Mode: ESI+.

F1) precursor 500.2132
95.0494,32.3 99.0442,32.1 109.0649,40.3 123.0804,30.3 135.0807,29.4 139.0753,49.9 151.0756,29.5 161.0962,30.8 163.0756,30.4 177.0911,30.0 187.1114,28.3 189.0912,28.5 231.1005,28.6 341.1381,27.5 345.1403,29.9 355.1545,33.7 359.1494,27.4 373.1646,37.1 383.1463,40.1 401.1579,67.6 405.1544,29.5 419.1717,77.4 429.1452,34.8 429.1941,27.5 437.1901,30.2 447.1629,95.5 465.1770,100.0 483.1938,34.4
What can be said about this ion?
Ion formula probably C23H34NO11+. (p = 0.56). RT = 312 s.
Peak formulas, by exact mass: 465.1770: C23H29O10+ (loss of H2O + NH3) | 437.1901: C18H31NO11+• | 405.1544: C21H25O8+ (loss of C2H9NO3) | 373.1646: C21H25O6+ | 359.1494: C20H23O6+ | 355.1545: C21H23O5+ | 345.1403: C12H25O11+ | 341.1381: C20H21O5+ | 189.0912: C12H13O2+ | 187.1114: C13H15O+ | 177.0911: C11H13O2+ | 163.0756: C10H11O2+ | 161.0962: C11H13O+ | 151.0756: C9H11O2+ | 139.0753: C8H11O2+ | 135.0807: C9H11O+ | 123.0804: C8H11O+ | 109.0649: C7H9O+ | 99.0442: C5H7O2+ | 95.0494: C6H7O+

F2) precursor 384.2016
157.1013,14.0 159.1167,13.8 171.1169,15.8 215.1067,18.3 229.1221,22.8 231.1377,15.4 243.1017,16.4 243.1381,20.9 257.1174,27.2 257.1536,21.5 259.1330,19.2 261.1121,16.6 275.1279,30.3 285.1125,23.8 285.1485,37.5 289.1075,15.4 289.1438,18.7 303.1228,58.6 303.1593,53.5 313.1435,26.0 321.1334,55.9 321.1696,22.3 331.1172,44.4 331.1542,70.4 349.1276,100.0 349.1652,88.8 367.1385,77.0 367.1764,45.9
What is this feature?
C19H30NO7+; most likely C19H26O7 as [M+NH4]+. No structure assigned. (p = 0.99). RT = 315 s.
Peak formulas, by exact mass: 367.1764: C19H27O7+ (loss of NH3) | 349.1652: C19H25O6+ (loss of H2O + NH3) | 331.1542: C19H23O5+ (loss of 2 H2O + NH3) | 321.1696: C18H25O5+ (loss of CH5NO2) | 321.1334: C17H21O6+ (loss of C2H9NO) | 313.1435: C19H21O4+ (loss of H9NO3) | 303.1593: C18H23O4+ (loss of CH7NO3) | 303.1228: C17H19O5+ (loss of C2H11NO2) | 289.1438: C17H21O4+ (loss of C2H9NO3) | 289.1075: C16H17O5+ (loss of C3H13NO2) | 285.1485: C18H21O3+ (loss of CH9NO4) | 285.1125: C17H17O4+ (loss of C2H13NO3) | 275.1279: C16H19O4+ | 259.1330: C16H19O3+ | 257.1536: C17H21O2+ | 257.1174: C16H17O3+ | 243.1381: C16H19O2+ | 231.1377: C15H19O2+ | 171.1169: C13H15+ | 159.1167: C12H15+ | 157.1013: C12H13+

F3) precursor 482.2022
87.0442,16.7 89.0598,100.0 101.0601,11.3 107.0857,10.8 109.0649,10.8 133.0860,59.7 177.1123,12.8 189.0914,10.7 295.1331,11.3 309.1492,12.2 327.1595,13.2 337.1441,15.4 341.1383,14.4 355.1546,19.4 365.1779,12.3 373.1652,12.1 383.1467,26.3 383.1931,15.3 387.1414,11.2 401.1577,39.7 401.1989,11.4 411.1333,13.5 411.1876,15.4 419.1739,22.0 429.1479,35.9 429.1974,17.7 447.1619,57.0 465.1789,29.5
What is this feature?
C23H32NO10+; most likely C23H28O10 as [M+NH4]+. No structure assigned. (p = 0.78). RT = 312 s.
Peak formulas, by exact mass: 383.1931: C19H29NO7+• | 373.1652: C21H25O6+ | 355.1546: C21H23O5+ | 341.1383: C20H21O5+ | 337.1441: C21H21O4+ | 327.1595: C20H23O4+ | 309.1492: C20H21O3+ | 189.0914: C12H13O2+ | 177.1123: C8H17O4+ | 133.0860: C6H13O3+ | 109.0649: C7H9O+ | 107.0857: C8H11+ | 101.0601: C5H9O2+ | 89.0598: C4H9O2+ | 87.0442: C4H7O2+

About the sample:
Source given for the study: environmental samples
MS platform: Q Exactive
Study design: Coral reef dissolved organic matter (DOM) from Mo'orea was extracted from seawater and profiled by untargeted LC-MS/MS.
Material: seawater DOM (PPL extract)
Setting: coral reef, Mo'orea
Method: Q Exactive LC-MS/MS, PPL extract
Study: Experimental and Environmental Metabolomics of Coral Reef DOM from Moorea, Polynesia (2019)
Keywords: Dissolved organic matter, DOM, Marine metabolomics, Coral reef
